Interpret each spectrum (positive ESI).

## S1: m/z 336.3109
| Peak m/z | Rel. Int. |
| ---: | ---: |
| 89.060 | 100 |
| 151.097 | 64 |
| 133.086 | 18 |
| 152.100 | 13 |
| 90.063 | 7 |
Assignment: Likely Triethylene Glycol Monododecyl Ether, CCCCCCCCCCCCOCCOCCOCCO or a close isomer (C18H38O4, [M+NH4]+). (p = 0.77). It comes off at 6.4 min.
Candidates for C18H38O4 [M+NH4]+, with the chance of each: Triethylene Glycol Monododecyl Ether, CCCCCCCCCCCCOCCOCCOCCO (77%) | 2-[2-(2-dodecan-2-yloxyethoxy)ethoxy]ethanol, CCCCCCCCCCC(C)OCCOCCOCCO (5%) | 2-[2-(2-dodecan-3-yloxyethoxy)ethoxy]ethanol, CCCCCCCCCC(CC)OCCOCCOCCO (4%) | not listed (14%)
Peak formulas, by exact mass: 151.097 = C6H15O4+ (C12H27N lost)

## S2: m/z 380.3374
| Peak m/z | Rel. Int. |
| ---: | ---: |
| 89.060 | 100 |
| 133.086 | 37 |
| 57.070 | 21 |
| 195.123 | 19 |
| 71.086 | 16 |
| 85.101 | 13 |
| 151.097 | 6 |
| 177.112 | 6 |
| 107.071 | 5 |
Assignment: Likely 3,6,9,12-Tetraoxatetracosan-1-ol, CCCCCCCCCCCCOCCOCCOCCOCCO or a close isomer (C20H42O5, [M+NH4]+). (p = 0.81). It comes off at 6.5 min.
Candidates for C20H42O5 [M+NH4]+, with the chance of each: 3,6,9,12-Tetraoxatetracosan-1-ol, CCCCCCCCCCCCOCCOCCOCCOCCO (81%) | 2-[2-[2-[2-(5-methylundecoxy)ethoxy]ethoxy]ethoxy]ethanol, CCCCCCC(C)CCCCOCCOCCOCCOCCO (5%) | not listed (14%)
Peak formulas, by exact mass: 57.070 = C4H9+ | 71.086 = C5H11+ | 85.101 = C6H13+ | 107.071 = C4H11O3+ | 151.097 = C6H15O4+ | 195.123 = C8H19O5+ (C12H27N lost)

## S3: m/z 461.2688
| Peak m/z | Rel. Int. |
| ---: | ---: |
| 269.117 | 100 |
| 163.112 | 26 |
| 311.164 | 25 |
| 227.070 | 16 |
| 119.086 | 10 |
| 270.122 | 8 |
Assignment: Ion C30H37O4+, likely [M+H]+ of C30H36O4; structure open. (p = 0.85). It comes off at 6.6 min.
Peak formulas, by exact mass: 119.086 = C9H11+ | 163.112 = C11H15O+ | 227.070 = C14H11O3+ | 269.117 = C17H17O3+ (C13H20O lost) | 311.164 = C20H23O3+ (C10H14O lost)

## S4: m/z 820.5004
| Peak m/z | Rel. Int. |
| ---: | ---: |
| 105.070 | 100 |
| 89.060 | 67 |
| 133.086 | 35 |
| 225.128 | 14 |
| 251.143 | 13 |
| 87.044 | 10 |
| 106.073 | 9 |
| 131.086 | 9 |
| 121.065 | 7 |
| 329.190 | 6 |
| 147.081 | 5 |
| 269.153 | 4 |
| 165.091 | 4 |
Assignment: By mass alone: 133.086 C6H13O3+, 131.086 C10H11+, 121.065 C8H9O+, 105.070 C8H9+, 89.060 C4H9O2+, 87.044 C4H7O2+. It comes off at 6.7 min.

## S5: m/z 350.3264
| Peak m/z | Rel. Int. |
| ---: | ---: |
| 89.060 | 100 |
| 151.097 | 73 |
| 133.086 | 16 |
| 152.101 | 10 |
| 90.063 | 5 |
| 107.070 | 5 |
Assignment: [M+NH4]+ of C19H40O4; a weak lead is 2-[2-(2-tridecoxyethoxy)ethoxy]ethanol, CCCCCCCCCCCCCOCCOCCOCCO or something close to it. Class: Organooxygen compounds. (p = 0.50). It comes off at 6.8 min.
Candidates for C19H40O4 [M+NH4]+, with the chance of each: 2-[2-(2-tridecoxyethoxy)ethoxy]ethanol, CCCCCCCCCCCCCOCCOCCOCCO (50%) | 2-[2-(2-tridecan-2-yloxyethoxy)ethoxy]ethanol, CCCCCCCCCCCC(C)OCCOCCOCCO (9%) | not listed (41%)
Peak formulas, by exact mass: 107.070 = C4H11O3+ | 151.097 = C6H15O4+ (C13H29N lost)

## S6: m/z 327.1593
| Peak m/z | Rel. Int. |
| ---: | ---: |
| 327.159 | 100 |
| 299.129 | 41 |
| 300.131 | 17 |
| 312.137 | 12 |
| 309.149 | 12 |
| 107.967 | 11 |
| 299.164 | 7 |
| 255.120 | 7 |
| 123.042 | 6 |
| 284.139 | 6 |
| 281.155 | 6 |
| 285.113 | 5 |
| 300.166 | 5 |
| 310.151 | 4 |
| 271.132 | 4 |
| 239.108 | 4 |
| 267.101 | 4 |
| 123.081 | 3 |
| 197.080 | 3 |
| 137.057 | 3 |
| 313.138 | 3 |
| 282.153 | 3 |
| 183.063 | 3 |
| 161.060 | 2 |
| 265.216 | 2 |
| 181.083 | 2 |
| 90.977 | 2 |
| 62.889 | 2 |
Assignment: Ion C20H23O4+, likely [M+H]+ of C20H22O4; structure open. (p = 0.85). It comes off at 6.8 min.
Peak formulas, by exact mass: 161.060 = C10H9O2+ (C10H14O2 lost) | 239.108 = C16H15O2+ (C4H8O2 lost) | 281.155 = C19H21O2+ (CH2O2 lost) | 285.113 = C17H17O4+ (C3H6 lost) | 299.129 = C18H19O4+ (C2H4 lost) | 299.164 = C19H23O3+ (CO lost) | 309.149 = C20H21O3+ (H2O lost) | 312.137 = C19H20O4+• | 327.159 = C20H23O4+ precursor

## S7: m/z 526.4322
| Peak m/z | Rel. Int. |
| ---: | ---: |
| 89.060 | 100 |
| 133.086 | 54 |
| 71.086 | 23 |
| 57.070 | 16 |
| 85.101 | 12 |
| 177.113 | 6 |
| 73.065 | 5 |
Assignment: [M+NH4]+ of C27H56O8; a weak lead is CCCCCCCCCCCCCOCCOCCOCCOCCOCCOCCOCCO or something close to it. Class: Organooxygen compounds. (p = 0.69). It comes off at 6.8 min.
Candidates for C27H56O8 [M+NH4]+, with the chance of each: CCCCCCCCCCCCCOCCOCCOCCOCCOCCOCCOCCO (69%) | CC(C)CCCCCCCCCCOCCOCCOCCOCCOCCOCCOCCO (4%) | not listed (27%)
Peak formulas, by exact mass: 57.070 = C4H9+ | 71.086 = C5H11+ | 73.065 = C4H9O+ | 85.101 = C6H13+

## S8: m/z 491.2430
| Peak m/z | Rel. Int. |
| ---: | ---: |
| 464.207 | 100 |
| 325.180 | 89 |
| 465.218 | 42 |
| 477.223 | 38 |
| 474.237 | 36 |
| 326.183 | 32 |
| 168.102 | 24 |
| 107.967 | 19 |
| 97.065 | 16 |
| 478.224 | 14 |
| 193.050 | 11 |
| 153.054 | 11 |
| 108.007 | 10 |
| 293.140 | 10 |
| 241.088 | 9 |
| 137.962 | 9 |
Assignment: By mass alone: 168.102 C9H14NO2+, 97.065 C6H9O+. It comes off at 6.9 min.

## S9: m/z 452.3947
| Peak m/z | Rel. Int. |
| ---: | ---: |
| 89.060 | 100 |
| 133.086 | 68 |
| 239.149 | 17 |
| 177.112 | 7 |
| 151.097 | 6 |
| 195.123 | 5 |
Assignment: Likely CCCCCCCCCCCCCCOCCOCCOCCOCCOCCO or a close isomer (C24H50O6, [M+NH4]+). (p = 0.74). It comes off at 7.1 min.
Candidates for C24H50O6 [M+NH4]+, with the chance of each: CCCCCCCCCCCCCCOCCOCCOCCOCCOCCO (74%) | not listed (26%)
Peak formulas, by exact mass: 151.097 = C6H15O4+ | 195.123 = C8H19O5+ | 239.149 = C10H23O6+

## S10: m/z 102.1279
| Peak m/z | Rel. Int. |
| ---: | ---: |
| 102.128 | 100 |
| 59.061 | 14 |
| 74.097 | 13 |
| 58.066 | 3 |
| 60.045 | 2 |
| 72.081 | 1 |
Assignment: Ion formula C6H16N+; adduct and structure open. (p = 1.00). It comes off at 7.1 min.
Peak formulas, by exact mass: 58.066 = C3H8N+ (C3H8 lost) | 72.081 = C4H10N+ (C2H6 lost) | 74.097 = C4H12N+ (C2H4 lost) | 102.128 = C6H16N+ precursor

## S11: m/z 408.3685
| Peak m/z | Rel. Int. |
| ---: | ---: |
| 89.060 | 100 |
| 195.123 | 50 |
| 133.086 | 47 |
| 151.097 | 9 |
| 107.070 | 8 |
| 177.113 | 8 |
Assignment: [M+NH4]+ of C22H46O5; a weak lead is 2-[2-[2-(2-tetradecoxyethoxy)ethoxy]ethoxy]ethanol, CCCCCCCCCCCCCCOCCOCCOCCOCCO or something close to it. Class: Organooxygen compounds. (p = 0.64). It comes off at 7.1 min.
Candidates for C22H46O5 [M+NH4]+, with the chance of each: 2-[2-[2-(2-tetradecoxyethoxy)ethoxy]ethoxy]ethanol, CCCCCCCCCCCCCCOCCOCCOCCOCCO (64%) | not listed (36%)
Peak formulas, by exact mass: 107.070 = C4H11O3+ | 151.097 = C6H15O4+ | 195.123 = C8H19O5+

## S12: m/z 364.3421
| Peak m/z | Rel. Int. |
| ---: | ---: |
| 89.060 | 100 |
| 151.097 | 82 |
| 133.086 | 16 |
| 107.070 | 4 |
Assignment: [M+NH4]+ of C20H42O4; a weak lead is 2-[2-(2-tetradecoxyethoxy)ethoxy]ethanol, CCCCCCCCCCCCCCOCCOCCOCCO or something close to it. (p = 0.59). It comes off at 7.1 min.
Candidates for C20H42O4 [M+NH4]+, with the chance of each: 2-[2-(2-tetradecoxyethoxy)ethoxy]ethanol, CCCCCCCCCCCCCCOCCOCCOCCO (59%) | not listed (41%)
Peak formulas, by exact mass: 107.070 = C4H11O3+ | 151.097 = C6H15O4+

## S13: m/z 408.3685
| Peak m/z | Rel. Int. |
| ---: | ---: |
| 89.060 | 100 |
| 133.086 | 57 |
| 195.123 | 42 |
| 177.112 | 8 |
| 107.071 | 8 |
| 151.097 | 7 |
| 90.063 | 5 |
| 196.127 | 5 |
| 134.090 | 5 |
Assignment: [M+NH4]+ of C22H46O5; a weak lead is 2-[2-[2-(2-tetradecoxyethoxy)ethoxy]ethoxy]ethanol, CCCCCCCCCCCCCCOCCOCCOCCOCCO or something close to it. (p = 0.65). It comes off at 7.1 min.
Candidates for C22H46O5 [M+NH4]+, with the chance of each: 2-[2-[2-(2-tetradecoxyethoxy)ethoxy]ethoxy]ethanol, CCCCCCCCCCCCCCOCCOCCOCCOCCO (65%) | not listed (35%)
Peak formulas, by exact mass: 107.071 = C4H11O3+ | 151.097 = C6H15O4+ | 195.123 = C8H19O5+

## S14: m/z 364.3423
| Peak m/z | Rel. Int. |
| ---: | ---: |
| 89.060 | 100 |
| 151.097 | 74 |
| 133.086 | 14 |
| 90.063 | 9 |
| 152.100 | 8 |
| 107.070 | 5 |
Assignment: [M+NH4]+ of C20H42O4; a weak lead is 2-[2-(2-tetradecoxyethoxy)ethoxy]ethanol, CCCCCCCCCCCCCCOCCOCCOCCO or something close to it. (p = 0.59). It comes off at 7.1 min.
Candidates for C20H42O4 [M+NH4]+, with the chance of each: 2-[2-(2-tetradecoxyethoxy)ethoxy]ethanol, CCCCCCCCCCCCCCOCCOCCOCCO (59%) | not listed (41%)
Peak formulas, by exact mass: 107.070 = C4H11O3+ | 151.097 = C6H15O4+

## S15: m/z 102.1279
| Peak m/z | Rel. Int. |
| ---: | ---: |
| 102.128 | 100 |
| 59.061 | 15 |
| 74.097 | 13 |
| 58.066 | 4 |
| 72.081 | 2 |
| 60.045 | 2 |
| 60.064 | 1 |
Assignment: Ion formula C6H16N+; adduct and structure open. (p = 0.97). It comes off at 7.2 min.
Peak formulas, by exact mass: 58.066 = C3H8N+ (C3H8 lost) | 72.081 = C4H10N+ (C2H6 lost) | 74.097 = C4H12N+ (C2H4 lost) | 102.128 = C6H16N+ precursor

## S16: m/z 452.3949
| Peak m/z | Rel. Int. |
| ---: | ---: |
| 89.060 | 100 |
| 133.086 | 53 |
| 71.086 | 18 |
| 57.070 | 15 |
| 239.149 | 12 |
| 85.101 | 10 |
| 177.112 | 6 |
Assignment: [M+NH4]+ of C24H50O6; a weak lead is CCCCCCCCCCCCCCOCCOCCOCCOCCOCCO or something close to it. (p = 0.55). It comes off at 7.2 min.
Candidates for C24H50O6 [M+NH4]+, with the chance of each: CCCCCCCCCCCCCCOCCOCCOCCOCCOCCO (55%) | not listed (45%)
Peak formulas, by exact mass: 57.070 = C4H9+ | 71.086 = C5H11+ | 85.101 = C6H13+ | 239.149 = C10H23O6+

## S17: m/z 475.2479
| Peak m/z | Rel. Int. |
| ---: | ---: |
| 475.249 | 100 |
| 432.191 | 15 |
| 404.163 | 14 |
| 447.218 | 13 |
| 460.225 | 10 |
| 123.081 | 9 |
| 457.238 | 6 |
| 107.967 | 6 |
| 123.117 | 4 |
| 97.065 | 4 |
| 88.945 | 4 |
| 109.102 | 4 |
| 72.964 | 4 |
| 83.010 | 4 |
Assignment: Mass differences fit H2O to 457.238, C2H4 to 447.218. By mass alone: 123.117 C9H15+, 109.102 C8H13+, 97.065 C6H9O+. It comes off at 7.2 min.

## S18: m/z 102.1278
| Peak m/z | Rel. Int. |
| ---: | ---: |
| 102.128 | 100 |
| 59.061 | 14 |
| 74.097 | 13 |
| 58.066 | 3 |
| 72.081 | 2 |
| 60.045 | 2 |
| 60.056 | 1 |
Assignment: Ion formula C6H16N+; adduct and structure open. (p = 0.97). It comes off at 7.3 min.
Peak formulas, by exact mass: 58.066 = C3H8N+ (C3H8 lost) | 72.081 = C4H10N+ (C2H6 lost) | 74.097 = C4H12N+ (C2H4 lost) | 102.128 = C6H16N+ precursor

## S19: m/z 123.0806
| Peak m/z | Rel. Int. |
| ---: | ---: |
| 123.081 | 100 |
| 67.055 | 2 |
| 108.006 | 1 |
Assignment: Ion formula C8H11O+; adduct and structure open. This scan alone may not settle the call. (p = 0.97). It comes off at 7.3 min.
Candidates for C8H10O [M+H]+, with the chance of each: 1,2,3,5-tetrahydropentalen-2-ol, OC1CC2=CCC=C2C1 (25%) | not listed (75%)
Peak formulas, by exact mass: 67.055 = C5H7+ (C3H4O lost)

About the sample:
Species: Homo sapiens
Mass spectrometer: Q Exactive
Study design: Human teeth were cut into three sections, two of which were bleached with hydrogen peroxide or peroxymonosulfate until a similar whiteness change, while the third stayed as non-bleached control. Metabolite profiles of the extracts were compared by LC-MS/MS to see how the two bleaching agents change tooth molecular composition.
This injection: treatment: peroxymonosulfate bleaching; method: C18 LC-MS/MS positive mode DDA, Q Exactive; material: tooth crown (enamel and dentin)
Study: phase 3 300 human teeth samples
